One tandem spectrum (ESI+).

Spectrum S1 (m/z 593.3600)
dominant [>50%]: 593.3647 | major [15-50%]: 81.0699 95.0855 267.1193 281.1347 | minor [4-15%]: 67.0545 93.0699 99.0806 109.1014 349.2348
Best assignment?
Fragments with one fitting formula: 109.1014 C8H13+, 95.0855 C7H11+, 93.0699 C7H9+, 81.0699 C6H9+, 67.0545 C5H7+. No confident formula. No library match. It comes off at 305 s.

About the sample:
Organism: Mus musculus
Acquired on: Q Exactive
Preparation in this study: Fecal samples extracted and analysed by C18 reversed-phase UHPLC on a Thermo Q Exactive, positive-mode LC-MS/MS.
Latitude and longitude as deposited: 42.06 N, 87.67 W
Method: C18 RP UHPLC, Q Exactive, positive mode
Material: feces
Medium: regular chow diet
Strain: C57BL/6N
Treatment: sleep disruption
Time: before sleep disruption
Project: ONR MouseStudy
Tags: Sleep Disruption
